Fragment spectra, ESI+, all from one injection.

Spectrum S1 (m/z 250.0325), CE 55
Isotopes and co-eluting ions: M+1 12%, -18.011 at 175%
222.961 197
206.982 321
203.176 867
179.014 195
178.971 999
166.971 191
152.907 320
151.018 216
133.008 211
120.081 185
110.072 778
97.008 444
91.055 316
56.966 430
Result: No confident match or formula. RT 1.6 min.

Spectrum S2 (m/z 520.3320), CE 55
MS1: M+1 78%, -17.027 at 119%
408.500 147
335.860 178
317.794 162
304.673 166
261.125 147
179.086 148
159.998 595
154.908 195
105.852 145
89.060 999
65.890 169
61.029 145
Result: Fragments with one fitting formula: 89.060 C4H9O2+, 61.029 C2H5O2+. RT 1.4 min.

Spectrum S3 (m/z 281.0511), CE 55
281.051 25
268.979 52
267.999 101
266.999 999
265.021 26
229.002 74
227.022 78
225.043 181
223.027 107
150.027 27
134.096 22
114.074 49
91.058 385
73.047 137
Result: Reads as siloxane background ion. Confidence 0.95. RT 0.4 min.

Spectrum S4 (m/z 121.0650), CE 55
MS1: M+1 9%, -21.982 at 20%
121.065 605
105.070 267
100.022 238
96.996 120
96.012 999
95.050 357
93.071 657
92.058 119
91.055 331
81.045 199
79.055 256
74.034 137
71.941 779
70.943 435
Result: Ion formula C8H9O+; adduct and structure open. This scan alone may not settle the call. RT 0.5 min.

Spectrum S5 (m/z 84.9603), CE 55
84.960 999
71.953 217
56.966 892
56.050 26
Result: Reads as inorganic or metal-containing ion. Confidence 0.80. RT 0.6 min.

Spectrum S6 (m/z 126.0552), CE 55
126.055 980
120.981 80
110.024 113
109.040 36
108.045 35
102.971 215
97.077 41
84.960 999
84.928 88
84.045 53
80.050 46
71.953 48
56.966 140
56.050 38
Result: Ion formula probably C6H8NO2+. This spectrum alone may not be enough to confirm it. Much of the strong signal is not assigned to this ion. The spectrum may be mixed. RT 1.8 min.

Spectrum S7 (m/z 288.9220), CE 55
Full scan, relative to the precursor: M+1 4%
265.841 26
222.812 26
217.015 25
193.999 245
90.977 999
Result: Reads as inorganic or metal-containing ion. Confidence 0.65. RT 0.8 min.

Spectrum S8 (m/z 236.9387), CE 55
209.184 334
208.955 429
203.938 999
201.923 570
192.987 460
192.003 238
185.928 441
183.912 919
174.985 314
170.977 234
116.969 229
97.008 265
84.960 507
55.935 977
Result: Reads as inorganic or metal-containing ion. Confidence 0.80. RT 0.6 min.

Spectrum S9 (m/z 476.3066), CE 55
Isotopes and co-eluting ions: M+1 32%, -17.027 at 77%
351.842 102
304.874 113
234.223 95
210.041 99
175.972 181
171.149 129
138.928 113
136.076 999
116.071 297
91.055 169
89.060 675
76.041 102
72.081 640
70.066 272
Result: Fragments with one fitting formula: 171.149 C9H19N2O+, 136.076 C8H10NO+, 116.071 C5H10NO2+, 91.055 C7H7+, 89.060 C4H9O2+, 72.081 C4H10N+, 70.066 C4H8N+. RT 1.5 min.

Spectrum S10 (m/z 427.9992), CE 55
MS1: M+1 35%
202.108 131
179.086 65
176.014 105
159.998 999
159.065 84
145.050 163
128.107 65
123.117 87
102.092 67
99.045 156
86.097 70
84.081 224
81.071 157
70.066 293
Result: Fragments with one fitting formula: 128.107 C7H14NO+, 123.117 C9H15+, 102.092 C5H12NO+, 99.045 C5H7O2+, 86.097 C5H12N+, 84.081 C5H10N+, 81.071 C6H9+, 70.066 C4H8N+. RT 1.3 min.

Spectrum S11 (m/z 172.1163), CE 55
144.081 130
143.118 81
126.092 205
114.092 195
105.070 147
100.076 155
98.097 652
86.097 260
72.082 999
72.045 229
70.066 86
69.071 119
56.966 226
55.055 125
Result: Fragments with one fitting formula: 98.097 C6H12N+, 86.097 C5H12N+, 70.066 C4H8N+. RT 1.2 min.

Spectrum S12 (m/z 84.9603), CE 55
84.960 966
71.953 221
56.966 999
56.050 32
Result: Reads as inorganic or metal-containing ion. Confidence 0.80. RT 1.9 min.

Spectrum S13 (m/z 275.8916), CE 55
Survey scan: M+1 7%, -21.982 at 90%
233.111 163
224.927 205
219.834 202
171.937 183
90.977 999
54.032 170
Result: Reads as inorganic or metal-containing ion. Confidence 0.65. RT 0.8 min.

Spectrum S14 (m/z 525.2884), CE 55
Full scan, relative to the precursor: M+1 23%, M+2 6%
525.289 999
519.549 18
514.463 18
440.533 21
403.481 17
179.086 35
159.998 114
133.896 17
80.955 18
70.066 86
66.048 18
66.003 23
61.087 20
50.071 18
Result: Fragments with one fitting formula: 70.066 C4H8N+. RT 1.1 min.

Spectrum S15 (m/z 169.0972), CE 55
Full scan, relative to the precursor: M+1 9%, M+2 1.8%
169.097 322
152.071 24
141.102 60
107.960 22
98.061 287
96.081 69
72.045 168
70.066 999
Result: [M+H]+ of C8H12N2O2, probably Cyclo(-Ala-Pro), CC1N=C(O)C2CCCN2C1=O. Likely class: Carboxylic acids and derivatives. Confidence 0.71. RT 1.7 min.
Possible structures for C8H12N2O2 [M+H]+ (probability): 71% Cyclo(-Ala-Pro), CC1N=C(O)C2CCCN2C1=O; 29% something else
Peak assignments: 70.066: C4H8N+ pyrrolinium (proline/pyrrolidine immonium); 72.045: C3H6NO+; 96.081: C6H10N+; 98.061: C5H8NO+; 141.102: C7H13N2O+; 169.097: C8H13N2O2+ (precursor)

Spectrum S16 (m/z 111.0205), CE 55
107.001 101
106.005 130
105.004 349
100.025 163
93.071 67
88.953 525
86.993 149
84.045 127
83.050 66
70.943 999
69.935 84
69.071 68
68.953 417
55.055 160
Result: No annotation. The spectrum may be mixed. RT 0.7 min.

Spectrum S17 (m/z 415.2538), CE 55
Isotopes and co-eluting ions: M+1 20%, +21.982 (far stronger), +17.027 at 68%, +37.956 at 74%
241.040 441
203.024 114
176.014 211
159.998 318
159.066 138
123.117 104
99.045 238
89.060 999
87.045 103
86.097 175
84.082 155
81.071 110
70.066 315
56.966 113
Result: Fragments with one fitting formula: 159.066 C7H11O4+, 123.117 C9H15+, 99.045 C5H7O2+, 89.060 C4H9O2+, 87.045 C4H7O2+, 84.082 C5H10N+. RT 1.2 min.

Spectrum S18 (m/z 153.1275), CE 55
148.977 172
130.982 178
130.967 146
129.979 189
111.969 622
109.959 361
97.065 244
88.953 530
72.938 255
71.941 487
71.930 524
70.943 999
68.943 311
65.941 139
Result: Ion formula probably C10H17O+. Much of the strong signal is not assigned to this ion. The spectrum may be mixed. RT 0.6 min.

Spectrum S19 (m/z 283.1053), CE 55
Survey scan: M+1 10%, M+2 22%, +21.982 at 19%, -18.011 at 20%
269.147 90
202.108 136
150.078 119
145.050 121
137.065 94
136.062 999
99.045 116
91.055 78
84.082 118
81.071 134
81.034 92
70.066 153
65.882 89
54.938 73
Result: Likely cyclo(tyrosyl-prolyl), O=C1NC(Cc2ccc(O)cc2)C(=O)N2CCCC12 or a close isomer (C14H16N2O3, [M+Na]+). Likely class: Carboxylic acids and derivatives. This ion alone may not settle the call. Confidence 0.86. RT 1.0 min.
Peak assignments: 70.066: C4H8N+; 81.034: C5H5O+; 81.071: C6H9+; 84.082: C5H10N+; 91.055: C7H7+; 99.045: C5H7O2+; 145.050: C7H8NNaO+•

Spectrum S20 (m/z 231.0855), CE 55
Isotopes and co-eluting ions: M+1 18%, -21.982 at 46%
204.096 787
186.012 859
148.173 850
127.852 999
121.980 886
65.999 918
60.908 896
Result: Ion formula C9H12N4NaO2+; adduct and structure open. This ion alone may not settle the call. Much of the strong signal is not assigned to this ion. RT 0.9 min.

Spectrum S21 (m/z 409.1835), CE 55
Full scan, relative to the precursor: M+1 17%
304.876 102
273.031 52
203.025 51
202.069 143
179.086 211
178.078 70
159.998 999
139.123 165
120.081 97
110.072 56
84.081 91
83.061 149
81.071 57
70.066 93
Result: Ion formula probably C16H34KO9+. This ion alone may not settle the call. Much of the strong signal is not assigned to this ion. RT 1.0 min.

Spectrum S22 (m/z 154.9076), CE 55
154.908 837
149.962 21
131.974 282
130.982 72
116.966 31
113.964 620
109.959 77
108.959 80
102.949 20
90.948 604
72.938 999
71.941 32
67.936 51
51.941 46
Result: Reads as inorganic or metal-containing ion. Confidence 0.80. The spectrum may be mixed. RT 0.8 min.

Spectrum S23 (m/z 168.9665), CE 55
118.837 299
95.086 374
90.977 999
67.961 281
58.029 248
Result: Reads as inorganic or metal-containing ion. Confidence 0.65. RT 0.8 min.

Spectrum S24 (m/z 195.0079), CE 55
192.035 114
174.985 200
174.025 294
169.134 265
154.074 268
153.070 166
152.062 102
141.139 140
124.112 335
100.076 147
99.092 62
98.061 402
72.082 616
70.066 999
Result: Unassigned. The spectrum may be mixed. RT 1.5 min.

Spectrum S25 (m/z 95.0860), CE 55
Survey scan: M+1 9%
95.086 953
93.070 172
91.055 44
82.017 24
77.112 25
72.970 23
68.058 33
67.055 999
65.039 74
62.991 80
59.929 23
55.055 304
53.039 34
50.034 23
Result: Precursor loses C2H4 to 67.055. Fragments with one fitting formula: 93.070 C7H9+. RT 0.2 min.

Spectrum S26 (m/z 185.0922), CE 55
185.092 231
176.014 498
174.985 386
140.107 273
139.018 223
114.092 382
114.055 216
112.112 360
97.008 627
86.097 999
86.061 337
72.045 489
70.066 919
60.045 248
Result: Ion formula probably C8H13N2O3+. Confidence 0.77. The spectrum may be mixed. RT 1.5 min.
Peak assignments: 60.045: C2H6NO+; 70.066: C4H8N+; 72.045: C3H6NO+; 86.061: C4H8NO+; 86.097: C5H12N+; 114.055: C5H8NO2+; 114.092: C6H12NO+; 185.092: C8H13N2O3+ (precursor)

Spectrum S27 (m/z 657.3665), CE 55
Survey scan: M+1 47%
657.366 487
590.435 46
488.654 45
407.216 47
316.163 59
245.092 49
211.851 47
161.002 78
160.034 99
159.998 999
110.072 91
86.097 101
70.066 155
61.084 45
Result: Fragments with one fitting formula: 110.072 C5H8N3+, 86.097 C5H12N+. RT 1.2 min.

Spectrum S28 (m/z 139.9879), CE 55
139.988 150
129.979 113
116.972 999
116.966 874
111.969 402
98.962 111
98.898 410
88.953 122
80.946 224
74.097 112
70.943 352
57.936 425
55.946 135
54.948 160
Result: Reads as inorganic or metal-containing ion. Confidence 0.80. The spectrum may be mixed. RT 0.7 min.

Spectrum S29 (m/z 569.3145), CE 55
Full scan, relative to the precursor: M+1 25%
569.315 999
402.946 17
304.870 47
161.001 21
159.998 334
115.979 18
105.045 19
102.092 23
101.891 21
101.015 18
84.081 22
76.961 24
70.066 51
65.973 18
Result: Fragments with one fitting formula: 105.045 C6H5N2+, 102.092 C5H12NO+, 84.081 C5H10N+, 70.066 C4H8N+. RT 1.2 min.

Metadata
Organism or sample type: Bacteroides thetaiotaomicron
MS platform: Thermo Q-Exactive HF
Sample metadata: method: Fmoc-derivatization-LC-HRMS; strain: ATCC 29148; material: microbial cells; time: 24 h; treatment: 13C-labelled inulin tracer; sample source: Bacteroides thetaiotaomicron cells
Title: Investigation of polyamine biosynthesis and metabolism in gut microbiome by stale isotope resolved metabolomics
